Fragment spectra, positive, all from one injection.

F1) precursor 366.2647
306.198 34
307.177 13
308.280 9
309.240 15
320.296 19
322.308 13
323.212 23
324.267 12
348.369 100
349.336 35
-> Tentative composition C21H36NO4+. This scan alone may not settle the call. Some main peaks are unassigned, so the spectrum may be mixed. RT = 88.0 min

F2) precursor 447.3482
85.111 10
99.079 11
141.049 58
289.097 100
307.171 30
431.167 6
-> Tentative composition C28H47O4+. Some main peaks are unassigned, so the spectrum may be mixed. RT = 88.1 min

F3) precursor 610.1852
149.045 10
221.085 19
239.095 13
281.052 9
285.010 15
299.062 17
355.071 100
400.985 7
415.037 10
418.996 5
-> Reads as siloxane background ion. RT = 88.2 min

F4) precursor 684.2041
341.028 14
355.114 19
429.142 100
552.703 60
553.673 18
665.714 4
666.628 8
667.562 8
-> Reads as siloxane background ion. This scan alone may not settle the call. RT = 88.3 min

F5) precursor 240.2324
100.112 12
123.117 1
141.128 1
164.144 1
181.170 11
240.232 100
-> Tentative composition C15H30NO+. RT = 88.3 min.
Peak assignments: 100.112: C6H14N+; 123.117: C9H15+; 141.128: C9H17O+ (C6H13N lost); 240.232: C15H30NO+ precursor

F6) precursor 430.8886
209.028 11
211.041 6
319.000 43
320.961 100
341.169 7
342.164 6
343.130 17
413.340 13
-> Reads as inorganic or metal-containing ion. This scan alone may not settle the call. RT = 88.4 min

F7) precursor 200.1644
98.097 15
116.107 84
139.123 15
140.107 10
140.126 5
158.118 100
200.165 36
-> C11H22NO2+; most likely C11H21NO2 as [M+H]+. No structure assigned. RT = 88.5 min.
Peak assignments: 98.097: C6H12N+; 116.107: C6H14NO+ (C5H8O lost); 140.107: C8H14NO+ (C3H8O lost); 158.118: C8H16NO2+ (C3H6 lost); 200.165: C11H22NO2+ precursor

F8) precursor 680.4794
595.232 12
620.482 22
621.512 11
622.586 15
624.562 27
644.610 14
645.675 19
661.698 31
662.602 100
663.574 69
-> Tentative composition C42H67NO4P+. Another ion of the same compound would help confirm this. Some main peaks are unassigned, so the spectrum may be mixed. RT = 88.6 min

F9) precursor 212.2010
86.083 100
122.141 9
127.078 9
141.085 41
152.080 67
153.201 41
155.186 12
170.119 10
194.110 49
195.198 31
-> Tentative composition C13H26NO+. Some main peaks are unassigned, so the spectrum may be mixed. RT = 88.6 min

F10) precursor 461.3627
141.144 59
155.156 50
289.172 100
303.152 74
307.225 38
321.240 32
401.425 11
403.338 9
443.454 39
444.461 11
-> Tentative composition C29H49O4+. This scan alone may not settle the call. Some main peaks are unassigned, so the spectrum may be mixed. RT = 88.7 min

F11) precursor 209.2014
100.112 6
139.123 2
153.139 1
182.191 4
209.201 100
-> C13H25N2+; most likely C13H24N2 as [M+H]+. No structure assigned. RT = 88.8 min.
Peak assignments: 100.112: C6H14N+; 139.123: C8H15N2+ (C5H10 lost); 153.139: C9H17N2+ (C4H8 lost); 182.191: C12H24N+ (HCN lost); 209.201: C13H25N2+ precursor

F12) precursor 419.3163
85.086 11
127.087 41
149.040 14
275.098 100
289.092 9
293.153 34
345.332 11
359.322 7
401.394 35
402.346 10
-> Tentative composition C26H43O4+. This scan alone may not settle the call. Some main peaks are unassigned, so the spectrum may be mixed. RT = 88.8 min

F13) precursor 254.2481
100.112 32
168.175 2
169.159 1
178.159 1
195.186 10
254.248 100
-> C16H32NO+; most likely C16H31NO as [M+H]+. No structure assigned. RT = 88.8 min.
Peak assignments: 100.112: C6H14N+; 168.175: C11H22N+ (C5H10O lost); 169.159: C11H21O+ (C5H11N lost); 254.248: C16H32NO+ precursor

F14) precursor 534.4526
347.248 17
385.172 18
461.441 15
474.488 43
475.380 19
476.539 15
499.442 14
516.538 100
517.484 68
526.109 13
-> Tentative composition C33H60NO4+. This scan alone may not settle the call. RT = 88.9 min

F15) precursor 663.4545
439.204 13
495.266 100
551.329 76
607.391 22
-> Likely Tris(2,4-di-tert-butylphenyl)phosphate, CC(C)(C)c1ccc(OP(=O)(Oc2ccc(C(C)(C)C)cc2C(C)(C)C)Oc2ccc(C(C)(C)C)cc2C(C)(C)C)c(C(C)(C)C)c1 or a close isomer (C42H63O4P, [M+H]+). RT = 88.9 min.
Peak assignments: 439.204: C26H32O4P+; 495.266: C30H40O4P+; 551.329: C34H48O4P+; 607.391: C38H56O4P+ (C4H8 lost)
Candidates for C42H63O4P [M+H]+, with the chance of each: 0.49 Tris(2,4-di-tert-butylphenyl)phosphate, CC(C)(C)c1ccc(OP(=O)(Oc2ccc(C(C)(C)C)cc2C(C)(C)C)Oc2ccc(C(C)(C)C)cc2C(C)(C)C)c(C(C)(C)C)c1; 0.04 tris(3,5-ditert-butylphenyl) phosphate, CC(C)(C)c1cc(OP(=O)(Oc2cc(C(C)(C)C)cc(C(C)(C)C)c2)Oc2cc(C(C)(C)C)cc(C(C)(C)C)c2)cc(C(C)(C)C)c1; 0.47 other

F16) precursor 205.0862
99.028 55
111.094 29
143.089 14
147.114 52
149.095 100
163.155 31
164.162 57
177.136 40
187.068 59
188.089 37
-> Tentative composition C12H13O3+. Some main peaks are unassigned, so the spectrum may be mixed. RT = 88.9 min

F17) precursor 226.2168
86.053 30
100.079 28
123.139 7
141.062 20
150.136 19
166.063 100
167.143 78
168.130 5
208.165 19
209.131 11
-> Tentative composition C14H28NO+. Another ion of the same compound would help confirm this. Some main peaks are unassigned, so the spectrum may be mixed. RT = 89.1 min

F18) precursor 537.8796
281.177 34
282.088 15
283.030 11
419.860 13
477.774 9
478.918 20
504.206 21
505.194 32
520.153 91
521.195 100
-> Reads as inorganic or metal-containing ion. This scan alone may not settle the call. RT = 89.1 min

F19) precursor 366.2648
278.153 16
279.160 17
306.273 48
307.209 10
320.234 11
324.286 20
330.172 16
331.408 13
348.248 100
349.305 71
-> Tentative composition C21H36NO4+. Some main peaks are unassigned, so the spectrum may be mixed. RT = 89.1 min

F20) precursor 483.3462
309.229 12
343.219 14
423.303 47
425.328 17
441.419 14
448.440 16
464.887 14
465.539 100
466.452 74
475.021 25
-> Tentative composition C29H48NaO4+. Another ion of the same compound would help confirm this. RT = 89.3 min

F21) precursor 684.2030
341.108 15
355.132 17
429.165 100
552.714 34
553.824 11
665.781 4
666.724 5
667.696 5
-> Reads as siloxane background ion. This scan alone may not settle the call. RT = 89.3 min

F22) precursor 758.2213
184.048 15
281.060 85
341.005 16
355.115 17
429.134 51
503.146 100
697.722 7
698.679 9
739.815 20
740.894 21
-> Reads as siloxane background ion. This scan alone may not settle the call. RT = 89.4 min

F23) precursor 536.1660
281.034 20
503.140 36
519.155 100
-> Reads as siloxane background ion. This scan alone may not settle the call. RT = 89.5 min

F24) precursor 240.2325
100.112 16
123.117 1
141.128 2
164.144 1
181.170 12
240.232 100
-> Tentative composition C15H30NO+. RT = 89.5 min.
Peak assignments: 100.112: C6H14N+; 123.117: C9H15+; 141.128: C9H17O+ (C6H13N lost); 240.232: C15H30NO+ precursor

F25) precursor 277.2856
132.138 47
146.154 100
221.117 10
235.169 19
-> By mass alone: 146.154 C8H20NO+, 132.138 C7H18NO+. RT = 89.5 min

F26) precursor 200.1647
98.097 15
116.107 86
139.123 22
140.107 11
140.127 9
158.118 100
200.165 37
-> C11H22NO2+; most likely C11H21NO2 as [M+H]+. No structure assigned. RT = 89.6 min.
Peak assignments: 98.097: C6H12N+; 116.107: C6H14NO+ (C5H8O lost); 140.107: C8H14NO+ (C3H8O lost); 158.118: C8H16NO2+ (C3H6 lost); 200.165: C11H22NO2+ precursor

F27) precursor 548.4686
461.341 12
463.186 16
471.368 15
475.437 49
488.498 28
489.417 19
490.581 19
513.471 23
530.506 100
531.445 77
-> Tentative composition C34H62NO4+. RT = 89.7 min

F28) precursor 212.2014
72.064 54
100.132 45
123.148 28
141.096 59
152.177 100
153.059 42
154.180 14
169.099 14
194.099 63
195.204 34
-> Tentative composition C13H26NO+. Some main peaks are unassigned, so the spectrum may be mixed. RT = 89.7 min

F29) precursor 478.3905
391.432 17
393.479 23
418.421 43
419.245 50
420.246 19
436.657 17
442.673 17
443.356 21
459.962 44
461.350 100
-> Tentative composition C29H52NO4+. RT = 89.8 min

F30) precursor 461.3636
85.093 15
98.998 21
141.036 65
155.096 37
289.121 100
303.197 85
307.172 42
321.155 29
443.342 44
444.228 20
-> Tentative composition C29H49O4+. This scan alone may not settle the call. Some main peaks are unassigned, so the spectrum may be mixed. RT = 89.8 min

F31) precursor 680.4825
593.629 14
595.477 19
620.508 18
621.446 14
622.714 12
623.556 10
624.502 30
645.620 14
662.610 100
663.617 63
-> Tentative composition C42H67NO4P+. Another ion of the same compound would help confirm this. RT = 89.8 min

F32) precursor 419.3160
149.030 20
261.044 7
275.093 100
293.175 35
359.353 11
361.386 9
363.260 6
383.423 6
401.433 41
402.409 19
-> Tentative composition C26H43O4+. This scan alone may not settle the call. Some main peaks are unassigned, so the spectrum may be mixed. RT = 89.9 min

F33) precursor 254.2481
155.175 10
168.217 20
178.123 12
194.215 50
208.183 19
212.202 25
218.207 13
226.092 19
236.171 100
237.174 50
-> Tentative composition C16H32NO+. This scan alone may not settle the call. Some main peaks are unassigned, so the spectrum may be mixed. RT = 89.9 min

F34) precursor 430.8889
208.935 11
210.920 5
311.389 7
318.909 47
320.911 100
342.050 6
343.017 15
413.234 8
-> Reads as inorganic or metal-containing ion. This scan alone may not settle the call. RT = 90.0 min

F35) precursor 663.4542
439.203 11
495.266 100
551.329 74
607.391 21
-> Likely Tris(2,4-di-tert-butylphenyl)phosphate, CC(C)(C)c1ccc(OP(=O)(Oc2ccc(C(C)(C)C)cc2C(C)(C)C)Oc2ccc(C(C)(C)C)cc2C(C)(C)C)c(C(C)(C)C)c1 or a close isomer (C42H63O4P, [M+H]+). Likely class: Organic phosphoric acids and derivatives. RT = 90.0 min.
Peak assignments: 439.203: C26H32O4P+; 495.266: C30H40O4P+; 551.329: C34H48O4P+; 607.391: C38H56O4P+ (C4H8 lost)
Candidates for C42H63O4P [M+H]+, with the chance of each: 0.49 Tris(2,4-di-tert-butylphenyl)phosphate, CC(C)(C)c1ccc(OP(=O)(Oc2ccc(C(C)(C)C)cc2C(C)(C)C)Oc2ccc(C(C)(C)C)cc2C(C)(C)C)c(C(C)(C)C)c1; 0.04 tris(3,5-ditert-butylphenyl) phosphate, CC(C)(C)c1cc(OP(=O)(Oc2cc(C(C)(C)C)cc(C(C)(C)C)c2)Oc2cc(C(C)(C)C)cc(C(C)(C)C)c2)cc(C(C)(C)C)c1; 0.47 other

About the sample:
Sample origin: Homo sapiens
Mass spectrometer: LTQ Orbitrap Velos
Study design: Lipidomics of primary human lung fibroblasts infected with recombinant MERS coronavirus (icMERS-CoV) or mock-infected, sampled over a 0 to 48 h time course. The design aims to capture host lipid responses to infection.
This injection: time: 0 h; material: primary lung fibroblasts; method: lipidomics LC-MS/MS, HSST3 column, positive mode; treatment: mock infection (control)
Data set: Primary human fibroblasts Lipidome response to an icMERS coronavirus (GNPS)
